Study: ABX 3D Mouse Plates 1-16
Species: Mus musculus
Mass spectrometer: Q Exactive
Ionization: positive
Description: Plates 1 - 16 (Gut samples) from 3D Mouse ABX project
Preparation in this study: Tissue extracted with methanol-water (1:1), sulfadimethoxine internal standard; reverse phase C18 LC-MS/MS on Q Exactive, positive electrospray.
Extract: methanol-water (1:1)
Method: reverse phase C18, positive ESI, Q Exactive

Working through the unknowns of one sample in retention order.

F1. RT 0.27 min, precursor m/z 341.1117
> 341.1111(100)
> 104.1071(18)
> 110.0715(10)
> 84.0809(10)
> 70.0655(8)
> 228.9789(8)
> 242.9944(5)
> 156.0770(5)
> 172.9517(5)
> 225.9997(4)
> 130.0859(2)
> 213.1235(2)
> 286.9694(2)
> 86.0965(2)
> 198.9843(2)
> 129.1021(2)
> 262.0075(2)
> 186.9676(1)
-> By mass alone: 156.0770 C6H10N3O2+, 110.0715 C5H8N3+, 104.1071 C5H14NO+, 86.0965 C5H12N+, 84.0809 C5H10N+, 70.0655 C4H8N+.

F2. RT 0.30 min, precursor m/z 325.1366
> 325.1373(100) (C13H22N2NaO6+ precursor)
> 225.1211(44) (C9H18N2NaO3+ (C4H4O3 lost))
> 310.1128(28) (C12H19N2NaO6+•)
> 84.0809(27) (C5H10N+)
> 110.0711(19)
> 213.0013(15)
> 72.0812(14) (C4H10N+)
> 227.0169(13)
> 156.0768(12)
> 85.0285(12) (C4H5O2+)
> 130.0867(12) (C6H12NO2+ (C7H10NNaO4 lost))
> 70.0654(8) (C4H8N+)
> 195.1123(7) (C10H15N2O2+ (C3H7NaO4 lost))
> 86.0965(7) (C5H12N+)
> 178.0860(6) (C10H12NO2+ (C3H10NNaO4 lost))
> 279.0947(4) (C11H16N2NaO5+ (C2H6O lost))
> 307.1255(3) (C13H20N2NaO5+ (H2O lost))
> 225.0996(3)
-> Tentatively Mycosporine glutaminol, COC1=C(NC(CO)CCC(N)=O)CC(O)(CO)CC1=O (C13H22N2O6, [M+Na]+). Likely class: Carboxylic acids and derivatives. This ion alone may not settle the call. Confidence 0.58.

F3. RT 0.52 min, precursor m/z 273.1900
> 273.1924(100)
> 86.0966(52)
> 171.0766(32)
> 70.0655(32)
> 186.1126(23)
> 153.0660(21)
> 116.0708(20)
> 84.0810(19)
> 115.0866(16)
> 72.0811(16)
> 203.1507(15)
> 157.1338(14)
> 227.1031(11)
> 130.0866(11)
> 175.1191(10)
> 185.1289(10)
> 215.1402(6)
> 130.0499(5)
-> By mass alone: 86.0966 C5H12N+, 72.0811 C4H10N+, 70.0655 C4H8N+.

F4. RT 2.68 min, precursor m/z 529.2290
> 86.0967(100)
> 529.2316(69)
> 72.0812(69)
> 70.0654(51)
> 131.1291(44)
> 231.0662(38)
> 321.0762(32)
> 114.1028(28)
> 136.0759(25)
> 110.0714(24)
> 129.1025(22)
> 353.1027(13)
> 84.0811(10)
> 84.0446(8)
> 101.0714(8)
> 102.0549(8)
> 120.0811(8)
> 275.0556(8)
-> Candidate ion formulas, none certain: C26H33N4O8+ 0.09. By mass alone: 136.0759 C8H10NO+, 131.1291 C5H15N4+, 129.1025 C6H13N2O+, 120.0811 C8H10N+, 114.1028 C5H12N3+, 110.0714 C5H8N3+, 102.0549 C4H8NO2+, 101.0714 C4H9N2O+, 86.0967 C5H12N+, 84.0811 C5H10N+, 84.0446 C4H6NO+, 72.0812 C4H10N+, 70.0654 C4H8N+.

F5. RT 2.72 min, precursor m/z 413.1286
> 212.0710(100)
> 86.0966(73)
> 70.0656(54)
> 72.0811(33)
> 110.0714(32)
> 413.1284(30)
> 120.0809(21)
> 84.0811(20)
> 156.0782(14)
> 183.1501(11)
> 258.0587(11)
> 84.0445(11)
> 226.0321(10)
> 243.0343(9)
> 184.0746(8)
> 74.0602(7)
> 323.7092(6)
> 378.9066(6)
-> Candidate ion formulas, none certain: C20H21N4O4S+ 0.15. By mass alone: 120.0809 C8H10N+, 110.0714 C5H8N3+, 86.0966 C5H12N+, 84.0811 C5H10N+, 84.0445 C4H6NO+, 74.0602 C3H8NO+, 72.0811 C4H10N+, 70.0656 C4H8N+.

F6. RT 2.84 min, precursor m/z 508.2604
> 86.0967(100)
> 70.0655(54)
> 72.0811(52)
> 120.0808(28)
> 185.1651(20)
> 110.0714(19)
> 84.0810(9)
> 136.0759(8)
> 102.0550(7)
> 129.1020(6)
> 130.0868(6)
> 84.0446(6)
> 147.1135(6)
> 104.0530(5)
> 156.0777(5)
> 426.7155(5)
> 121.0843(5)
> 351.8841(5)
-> By mass alone: 136.0759 C8H10NO+, 130.0868 C6H12NO2+, 120.0808 C8H10N+, 110.0714 C5H8N3+, 102.0550 C4H8NO2+, 86.0967 C5H12N+, 84.0810 C5H10N+, 84.0446 C4H6NO+, 72.0811 C4H10N+, 70.0655 C4H8N+.

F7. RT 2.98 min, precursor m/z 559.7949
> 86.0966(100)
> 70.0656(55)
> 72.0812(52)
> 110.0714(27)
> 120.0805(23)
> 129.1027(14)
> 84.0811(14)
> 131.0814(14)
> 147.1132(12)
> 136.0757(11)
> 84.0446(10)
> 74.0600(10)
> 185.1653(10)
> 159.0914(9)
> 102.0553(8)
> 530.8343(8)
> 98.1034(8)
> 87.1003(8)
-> By mass alone: 159.0914 C10H11N2+, 147.1132 C6H15N2O2+, 131.0814 C5H11N2O2+, 129.1027 C6H13N2O+, 120.0805 C8H10N+, 110.0714 C5H8N3+, 102.0553 C4H8NO2+, 86.0966 C5H12N+, 84.0811 C5H10N+, 84.0446 C4H6NO+, 74.0600 C3H8NO+, 72.0812 C4H10N+, 70.0656 C4H8N+.

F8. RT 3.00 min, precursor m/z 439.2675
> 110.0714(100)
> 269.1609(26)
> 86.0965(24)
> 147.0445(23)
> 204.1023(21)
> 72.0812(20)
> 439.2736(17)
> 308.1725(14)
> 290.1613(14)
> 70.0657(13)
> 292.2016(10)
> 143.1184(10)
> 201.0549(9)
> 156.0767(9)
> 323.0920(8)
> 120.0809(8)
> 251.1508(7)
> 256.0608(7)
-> By mass alone: 156.0767 C6H10N3O2+, 143.1184 C7H15N2O+, 120.0809 C8H10N+, 110.0714 C5H8N3+, 86.0965 C5H12N+, 72.0812 C4H10N+, 70.0657 C4H8N+.

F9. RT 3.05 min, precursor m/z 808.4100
> 70.0656(100) (C4H8N+)
> 481.1952(58)
> 213.0875(56)
> 86.0967(47) (C5H12N+)
> 187.1438(45) (C9H19N2O2+)
> 215.1396(33) (C10H19N2O3+)
> 185.0927(29) (C8H13N2O3+)
> 182.0816(12) (C9H12NO3+)
> 300.1196(12)
> 269.1141(10)
> 463.1862(8)
> 417.5135(7)
> 120.0809(7) (C8H10N+)
> 267.0387(6)
> 203.0663(6) (C7H11N2O5+)
> 301.2955(6)
> 171.0811(6) (C12H11O+)
> 388.3232(6) (C25H42NO2+)
-> Likely formula C37H57N7O13 ([M+H]+, ion C37H58N7O13+). Confidence 0.74.

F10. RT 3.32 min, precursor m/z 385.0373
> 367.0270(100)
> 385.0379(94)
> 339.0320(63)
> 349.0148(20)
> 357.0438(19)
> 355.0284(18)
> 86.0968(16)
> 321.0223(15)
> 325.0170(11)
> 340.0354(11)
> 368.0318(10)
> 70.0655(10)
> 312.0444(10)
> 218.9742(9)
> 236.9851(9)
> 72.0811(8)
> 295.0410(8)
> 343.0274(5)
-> Candidate ion formulas, none certain: C11H17N2O9S2+ 0.46. Neutral losses: H2O to 367.0270, CO to 357.0438, CH2O to 355.0284, CH2O2 to 339.0320. By mass alone: 86.0968 C5H12N+, 72.0811 C4H10N+, 70.0655 C4H8N+.

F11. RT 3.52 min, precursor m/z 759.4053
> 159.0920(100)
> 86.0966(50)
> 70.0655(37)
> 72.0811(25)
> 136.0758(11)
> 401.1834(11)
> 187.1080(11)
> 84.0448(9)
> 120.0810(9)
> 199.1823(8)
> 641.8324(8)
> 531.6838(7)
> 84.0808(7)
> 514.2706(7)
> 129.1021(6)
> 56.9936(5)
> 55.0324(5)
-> By mass alone: 159.0920 C10H11N2+, 136.0758 C8H10NO+, 120.0810 C8H10N+, 86.0966 C5H12N+, 84.0808 C5H10N+, 84.0448 C4H6NO+, 72.0811 C4H10N+, 70.0655 C4H8N+.

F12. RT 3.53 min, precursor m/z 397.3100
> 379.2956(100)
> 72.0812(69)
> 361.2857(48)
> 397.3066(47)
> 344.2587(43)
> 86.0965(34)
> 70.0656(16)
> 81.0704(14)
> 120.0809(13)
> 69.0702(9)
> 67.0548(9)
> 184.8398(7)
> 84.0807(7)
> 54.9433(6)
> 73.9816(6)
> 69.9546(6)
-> By mass alone: 120.0809 C8H10N+, 86.0965 C5H12N+, 84.0807 C5H10N+, 81.0704 C6H9+, 72.0812 C4H10N+, 70.0656 C4H8N+, 69.0702 C5H9+, 67.0548 C5H7+.

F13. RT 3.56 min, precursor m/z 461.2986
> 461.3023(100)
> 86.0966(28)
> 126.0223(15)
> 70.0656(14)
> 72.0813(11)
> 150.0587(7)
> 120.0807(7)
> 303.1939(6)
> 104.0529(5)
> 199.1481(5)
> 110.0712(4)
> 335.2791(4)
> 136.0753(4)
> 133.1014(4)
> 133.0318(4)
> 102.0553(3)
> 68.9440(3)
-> By mass alone: 133.1014 C10H13+, 120.0807 C8H10N+, 110.0712 C5H8N3+, 102.0553 C4H8NO2+, 86.0966 C5H12N+, 72.0813 C4H10N+, 70.0656 C4H8N+.

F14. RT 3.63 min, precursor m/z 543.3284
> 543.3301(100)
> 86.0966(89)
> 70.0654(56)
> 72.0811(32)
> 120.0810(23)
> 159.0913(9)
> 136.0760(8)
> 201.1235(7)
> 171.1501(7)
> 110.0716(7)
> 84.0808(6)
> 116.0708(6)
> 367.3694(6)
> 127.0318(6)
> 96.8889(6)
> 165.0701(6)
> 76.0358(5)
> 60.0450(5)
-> Candidate ion formulas, none certain: C28H51N2O4S2+ 0.66; C27H47N2O9+ 0.29. Assuming C28H51N2O4S2+: main product ions: 367.3694 C23H47N2O+, 201.1235 C9H17N2O3+, 171.1501 C9H19N2O+, 159.0913 C10H11N2+, 136.0760 C8H10NO+, 127.0318 C5H7N2S+, 120.0810 C8H10N+, 116.0708 C5H10NO2+, 86.0966 C5H12N+, 84.0808 C5H10N+, 72.0811 C4H10N+, 70.0654 C4H8N+, 60.0450 C2H6NO+.

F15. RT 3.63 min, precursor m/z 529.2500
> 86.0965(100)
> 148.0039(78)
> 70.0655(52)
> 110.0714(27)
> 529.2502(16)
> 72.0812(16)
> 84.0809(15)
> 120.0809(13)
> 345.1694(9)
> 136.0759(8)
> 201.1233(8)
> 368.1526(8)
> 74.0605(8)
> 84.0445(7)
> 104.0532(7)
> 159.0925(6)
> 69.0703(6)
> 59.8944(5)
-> Candidate ion formulas, none certain: C23H37N4O10+ 0.15. By mass alone: 136.0759 C8H10NO+, 120.0809 C8H10N+, 110.0714 C5H8N3+, 86.0965 C5H12N+, 84.0809 C5H10N+, 84.0445 C4H6NO+, 74.0605 C3H8NO+, 72.0812 C4H10N+, 70.0655 C4H8N+, 69.0703 C5H9+.
